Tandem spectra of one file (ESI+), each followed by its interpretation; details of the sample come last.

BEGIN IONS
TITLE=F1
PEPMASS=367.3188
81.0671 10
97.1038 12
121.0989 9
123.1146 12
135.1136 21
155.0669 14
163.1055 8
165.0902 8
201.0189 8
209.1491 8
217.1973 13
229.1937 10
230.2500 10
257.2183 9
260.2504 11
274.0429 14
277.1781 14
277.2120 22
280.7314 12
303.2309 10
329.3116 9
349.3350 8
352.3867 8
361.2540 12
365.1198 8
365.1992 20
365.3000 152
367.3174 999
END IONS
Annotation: Ion formula probably C21H44NaO3+. A better scan would help confirm this. Retention time: 672 s.

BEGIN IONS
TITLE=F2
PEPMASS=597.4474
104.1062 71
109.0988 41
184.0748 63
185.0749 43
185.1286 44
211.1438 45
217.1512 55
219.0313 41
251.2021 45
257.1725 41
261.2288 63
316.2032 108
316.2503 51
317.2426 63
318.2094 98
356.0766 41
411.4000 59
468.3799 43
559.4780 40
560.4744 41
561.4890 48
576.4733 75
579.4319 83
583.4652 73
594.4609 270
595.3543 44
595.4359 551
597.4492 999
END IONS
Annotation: Ion formula probably C36H62NaO5+. Another ion of the same compound would help confirm this. Retention time: 672 s.

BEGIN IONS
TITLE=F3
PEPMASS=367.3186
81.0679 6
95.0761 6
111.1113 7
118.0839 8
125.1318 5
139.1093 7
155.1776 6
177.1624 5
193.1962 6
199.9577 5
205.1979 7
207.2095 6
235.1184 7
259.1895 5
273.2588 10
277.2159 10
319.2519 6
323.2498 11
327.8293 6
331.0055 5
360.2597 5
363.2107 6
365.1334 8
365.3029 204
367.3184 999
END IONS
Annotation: Ion formula probably C21H44NaO3+. A better scan would help confirm this. Retention time: 673 s.

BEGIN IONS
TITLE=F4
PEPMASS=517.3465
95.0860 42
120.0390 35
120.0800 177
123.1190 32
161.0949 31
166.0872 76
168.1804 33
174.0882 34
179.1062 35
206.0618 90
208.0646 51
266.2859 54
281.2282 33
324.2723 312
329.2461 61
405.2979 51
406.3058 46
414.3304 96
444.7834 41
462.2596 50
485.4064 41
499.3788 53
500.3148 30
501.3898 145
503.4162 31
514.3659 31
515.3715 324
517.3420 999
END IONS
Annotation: Fragments with one fitting formula: 120.0800 C8H10N+, 95.0860 C7H11+. Commonly read as 120.0800 (phenylalanine immonium), though other structures fit. Retention time: 673 s.

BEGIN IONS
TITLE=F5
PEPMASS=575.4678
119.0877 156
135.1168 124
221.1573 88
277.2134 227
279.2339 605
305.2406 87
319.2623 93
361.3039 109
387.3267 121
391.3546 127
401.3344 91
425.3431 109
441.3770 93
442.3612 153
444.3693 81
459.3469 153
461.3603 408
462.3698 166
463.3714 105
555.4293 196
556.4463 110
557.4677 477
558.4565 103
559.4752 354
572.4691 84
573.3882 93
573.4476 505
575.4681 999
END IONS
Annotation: Ion formula probably C36H63O5+. A better scan would help confirm this. Retention time: 673 s.

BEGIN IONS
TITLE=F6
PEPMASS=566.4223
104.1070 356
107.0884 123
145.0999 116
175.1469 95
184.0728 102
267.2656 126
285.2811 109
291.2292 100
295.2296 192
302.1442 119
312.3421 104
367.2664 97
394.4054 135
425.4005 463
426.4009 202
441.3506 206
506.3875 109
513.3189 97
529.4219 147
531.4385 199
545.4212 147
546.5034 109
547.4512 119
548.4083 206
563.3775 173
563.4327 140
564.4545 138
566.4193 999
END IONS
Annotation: Fragments with one fitting formula: 104.1070 C5H14NO+. Commonly read as 104.1070 (choline), though other structures fit. Retention time: 673 s.

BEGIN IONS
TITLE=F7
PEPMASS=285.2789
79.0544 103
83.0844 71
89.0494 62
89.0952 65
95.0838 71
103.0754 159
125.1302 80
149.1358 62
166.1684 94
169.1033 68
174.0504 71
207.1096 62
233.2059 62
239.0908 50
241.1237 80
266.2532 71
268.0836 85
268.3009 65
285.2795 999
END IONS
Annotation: The ion is C18H37O2+. Retention time: 674 s.

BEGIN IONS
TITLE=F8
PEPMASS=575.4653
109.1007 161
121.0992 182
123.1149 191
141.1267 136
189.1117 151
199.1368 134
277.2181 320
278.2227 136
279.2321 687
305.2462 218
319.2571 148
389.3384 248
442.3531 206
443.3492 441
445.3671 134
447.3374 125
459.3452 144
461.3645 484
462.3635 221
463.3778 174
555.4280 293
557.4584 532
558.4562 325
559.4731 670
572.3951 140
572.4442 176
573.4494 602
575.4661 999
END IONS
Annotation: Ion formula probably C36H63O5+. A better scan would help confirm this. Retention time: 674 s.

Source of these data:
Organism: Mus musculus
Mass spectrometer: maXis
Study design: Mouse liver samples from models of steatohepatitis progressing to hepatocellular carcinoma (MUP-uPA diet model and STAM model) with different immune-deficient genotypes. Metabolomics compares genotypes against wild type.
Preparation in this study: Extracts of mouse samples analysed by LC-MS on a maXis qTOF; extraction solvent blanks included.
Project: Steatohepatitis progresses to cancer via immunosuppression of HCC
Tags: HCC, NAFLD, NASH
